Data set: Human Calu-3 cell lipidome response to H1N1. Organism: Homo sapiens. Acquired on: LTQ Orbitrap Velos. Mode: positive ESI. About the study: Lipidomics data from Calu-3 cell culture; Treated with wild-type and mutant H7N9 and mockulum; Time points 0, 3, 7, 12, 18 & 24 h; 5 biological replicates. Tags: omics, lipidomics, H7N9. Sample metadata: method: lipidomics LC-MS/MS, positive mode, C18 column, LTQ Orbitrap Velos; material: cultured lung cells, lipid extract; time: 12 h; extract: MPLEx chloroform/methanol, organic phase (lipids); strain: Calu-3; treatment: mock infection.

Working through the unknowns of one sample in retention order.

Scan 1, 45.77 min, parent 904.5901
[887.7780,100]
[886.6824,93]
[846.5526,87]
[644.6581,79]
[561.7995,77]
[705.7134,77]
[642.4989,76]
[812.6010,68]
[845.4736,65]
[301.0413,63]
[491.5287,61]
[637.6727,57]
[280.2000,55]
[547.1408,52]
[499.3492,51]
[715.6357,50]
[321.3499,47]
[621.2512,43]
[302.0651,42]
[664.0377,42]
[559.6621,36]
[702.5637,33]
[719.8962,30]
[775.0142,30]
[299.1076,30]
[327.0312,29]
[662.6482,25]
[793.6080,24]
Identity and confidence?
Ion formula probably C47H87NO13P+.

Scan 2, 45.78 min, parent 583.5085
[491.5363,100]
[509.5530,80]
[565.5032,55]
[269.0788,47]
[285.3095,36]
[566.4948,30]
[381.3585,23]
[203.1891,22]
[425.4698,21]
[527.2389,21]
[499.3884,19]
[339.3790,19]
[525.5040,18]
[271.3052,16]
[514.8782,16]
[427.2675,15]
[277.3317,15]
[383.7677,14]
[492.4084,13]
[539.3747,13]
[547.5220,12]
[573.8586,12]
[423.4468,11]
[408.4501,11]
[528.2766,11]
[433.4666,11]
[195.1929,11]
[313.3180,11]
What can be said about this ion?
Ion formula probably C39H67O3+. This ion alone may not settle the call. Some main peaks are unassigned, so the spectrum may be mixed.

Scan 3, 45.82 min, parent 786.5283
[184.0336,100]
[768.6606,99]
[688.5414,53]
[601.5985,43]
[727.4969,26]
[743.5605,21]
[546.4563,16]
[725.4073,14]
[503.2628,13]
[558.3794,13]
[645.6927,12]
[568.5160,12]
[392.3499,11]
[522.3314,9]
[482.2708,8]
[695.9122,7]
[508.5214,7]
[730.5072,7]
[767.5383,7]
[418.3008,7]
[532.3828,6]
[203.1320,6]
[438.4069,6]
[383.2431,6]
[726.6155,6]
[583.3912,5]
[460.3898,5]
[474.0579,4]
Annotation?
Ion formula probably C42H77NO10P+. A better scan would help confirm this.

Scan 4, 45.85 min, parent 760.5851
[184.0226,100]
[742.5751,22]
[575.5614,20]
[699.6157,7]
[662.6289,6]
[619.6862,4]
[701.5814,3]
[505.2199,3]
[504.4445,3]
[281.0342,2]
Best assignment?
Ion formula C42H83NO8P+; adduct and structure open. A better scan would help confirm this.

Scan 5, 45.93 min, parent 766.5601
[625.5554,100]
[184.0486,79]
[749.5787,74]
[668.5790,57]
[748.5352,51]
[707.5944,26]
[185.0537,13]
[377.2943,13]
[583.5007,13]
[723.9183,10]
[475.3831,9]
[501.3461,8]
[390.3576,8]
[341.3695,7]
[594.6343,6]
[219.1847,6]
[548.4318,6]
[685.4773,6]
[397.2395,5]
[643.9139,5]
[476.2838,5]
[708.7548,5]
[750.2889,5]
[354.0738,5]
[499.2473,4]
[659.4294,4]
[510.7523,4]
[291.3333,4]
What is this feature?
Ion formula probably C40H81NO10P+.
Fragment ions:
  685.4773 C38H70O8P+
  668.5790 C40H78NO6+
  390.3576 C22H48NO4+
  377.2943 C23H39NO3+•

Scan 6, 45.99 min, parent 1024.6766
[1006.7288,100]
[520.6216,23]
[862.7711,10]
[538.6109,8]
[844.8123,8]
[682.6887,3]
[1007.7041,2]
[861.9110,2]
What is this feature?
Ion formula probably C52H98NO18+. A better scan would help confirm this. Some main peaks are unassigned, so the spectrum may be mixed.

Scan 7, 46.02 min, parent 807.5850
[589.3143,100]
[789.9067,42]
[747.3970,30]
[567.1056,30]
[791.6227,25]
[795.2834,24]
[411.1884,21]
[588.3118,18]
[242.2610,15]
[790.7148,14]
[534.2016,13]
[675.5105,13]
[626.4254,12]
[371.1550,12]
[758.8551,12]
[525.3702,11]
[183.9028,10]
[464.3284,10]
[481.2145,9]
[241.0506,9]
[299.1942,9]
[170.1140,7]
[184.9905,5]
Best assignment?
Ion formula probably C42H84N2O10P+. A better scan would help confirm this.

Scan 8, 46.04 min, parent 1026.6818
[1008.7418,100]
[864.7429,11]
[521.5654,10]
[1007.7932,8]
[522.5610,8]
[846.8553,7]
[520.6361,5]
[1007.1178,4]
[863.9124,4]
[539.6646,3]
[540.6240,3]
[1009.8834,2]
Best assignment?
Ion formula probably C52H98NO18+. The selected precursor is its M+2 isotope peak.

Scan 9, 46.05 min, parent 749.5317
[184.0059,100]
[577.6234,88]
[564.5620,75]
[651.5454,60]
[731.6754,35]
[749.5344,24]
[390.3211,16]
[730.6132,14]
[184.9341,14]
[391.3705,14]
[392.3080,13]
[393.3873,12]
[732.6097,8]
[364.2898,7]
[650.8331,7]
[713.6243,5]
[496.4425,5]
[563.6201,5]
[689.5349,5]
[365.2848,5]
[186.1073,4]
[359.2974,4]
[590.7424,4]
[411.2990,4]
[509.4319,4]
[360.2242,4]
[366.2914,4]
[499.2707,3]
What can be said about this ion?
Ion formula probably C40H78O10P+. This ion alone may not settle the call.

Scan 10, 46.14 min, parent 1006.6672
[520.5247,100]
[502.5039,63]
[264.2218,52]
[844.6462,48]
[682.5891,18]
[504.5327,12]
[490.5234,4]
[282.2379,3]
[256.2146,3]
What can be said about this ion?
Ion formula C52H96NO17+; adduct and structure open. A better scan would help confirm this. Some main peaks are unassigned, so the spectrum may be mixed.

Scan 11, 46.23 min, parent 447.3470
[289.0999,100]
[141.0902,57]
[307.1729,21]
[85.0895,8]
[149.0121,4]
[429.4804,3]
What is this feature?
Ion C28H47O4+, likely [M+H]+ of C28H46O4; structure open. Some main peaks are unassigned, so the spectrum may be mixed.

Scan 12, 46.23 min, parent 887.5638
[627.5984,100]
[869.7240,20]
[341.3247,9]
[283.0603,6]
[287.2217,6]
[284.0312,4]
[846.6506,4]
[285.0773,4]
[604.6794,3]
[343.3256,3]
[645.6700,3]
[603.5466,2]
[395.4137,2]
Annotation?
Ion C45H85NaO13P+, likely [M+Na]+ of C45H85O13P; structure open. Class: Glycerophospholipids. A better scan would help confirm this.
Fragment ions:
  287.2217 C16H31O4+
  283.0603 C16H11O5+

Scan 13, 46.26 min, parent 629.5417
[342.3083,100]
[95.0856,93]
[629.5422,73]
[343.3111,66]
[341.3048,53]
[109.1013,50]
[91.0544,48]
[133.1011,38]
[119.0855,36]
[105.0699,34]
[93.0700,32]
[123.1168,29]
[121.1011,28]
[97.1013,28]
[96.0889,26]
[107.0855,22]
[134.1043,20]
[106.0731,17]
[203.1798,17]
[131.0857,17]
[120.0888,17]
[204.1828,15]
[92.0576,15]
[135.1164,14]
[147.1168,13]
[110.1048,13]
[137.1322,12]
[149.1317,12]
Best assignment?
Ion formula probably C41H71O4+. The selected precursor is its M+2 isotope peak.

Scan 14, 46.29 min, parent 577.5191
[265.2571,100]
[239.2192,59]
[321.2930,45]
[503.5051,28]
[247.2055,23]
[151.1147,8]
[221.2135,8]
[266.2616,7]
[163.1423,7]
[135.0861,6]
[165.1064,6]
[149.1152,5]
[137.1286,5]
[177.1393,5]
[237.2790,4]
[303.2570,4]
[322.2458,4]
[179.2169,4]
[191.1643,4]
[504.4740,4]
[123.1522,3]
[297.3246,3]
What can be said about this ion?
Ion formula probably C37H69O4+. A better scan would help confirm this.

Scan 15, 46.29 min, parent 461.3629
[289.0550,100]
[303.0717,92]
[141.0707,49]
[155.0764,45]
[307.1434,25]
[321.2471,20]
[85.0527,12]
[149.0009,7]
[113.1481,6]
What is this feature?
Ion formula probably C29H49O4+. This spectrum alone may not be enough to confirm it. Some main peaks are unassigned, so the spectrum may be mixed.

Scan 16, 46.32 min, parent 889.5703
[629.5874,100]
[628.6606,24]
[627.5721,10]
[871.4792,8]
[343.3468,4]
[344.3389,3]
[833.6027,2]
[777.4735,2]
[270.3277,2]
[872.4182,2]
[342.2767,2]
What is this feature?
Ion formula probably C47H84O13P+. The selected precursor is its M+2 isotope peak.

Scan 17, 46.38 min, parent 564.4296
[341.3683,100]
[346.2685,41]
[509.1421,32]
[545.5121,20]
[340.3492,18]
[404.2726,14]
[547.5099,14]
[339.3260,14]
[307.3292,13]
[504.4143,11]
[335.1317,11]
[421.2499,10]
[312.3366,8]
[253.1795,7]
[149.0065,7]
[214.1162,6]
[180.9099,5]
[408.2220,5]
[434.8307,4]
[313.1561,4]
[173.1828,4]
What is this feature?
Ion formula C30H62NO6S+; adduct and structure open. A better scan would help confirm this.

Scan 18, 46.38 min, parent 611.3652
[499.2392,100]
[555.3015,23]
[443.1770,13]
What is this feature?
Ion formula probably C40H52O3P+. Class: Benzene and substituted derivatives.
Ranked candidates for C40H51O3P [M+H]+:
  CC(C)(C)c1ccc(OP(Oc2ccc(-c3ccccc3)cc2)Oc2ccc(C(C)(C)C)cc2C(C)(C)C)c(C(C)(C)C)c1 (in silico): 0.10
  not listed: 0.90
Fragment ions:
  555.3015 C36H44O3P+
  499.2392 C32H36O3P+
  443.1770 C28H28O3P+

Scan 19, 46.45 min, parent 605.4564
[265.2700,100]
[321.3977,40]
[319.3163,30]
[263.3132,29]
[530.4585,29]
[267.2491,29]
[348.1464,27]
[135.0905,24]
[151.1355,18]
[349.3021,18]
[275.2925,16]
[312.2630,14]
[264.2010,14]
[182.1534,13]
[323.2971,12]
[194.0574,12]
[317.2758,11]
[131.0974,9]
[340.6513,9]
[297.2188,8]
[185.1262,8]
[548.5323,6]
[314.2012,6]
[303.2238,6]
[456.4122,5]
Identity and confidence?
Ion formula probably C32H65N2O6S+. This ion alone may not settle the call.
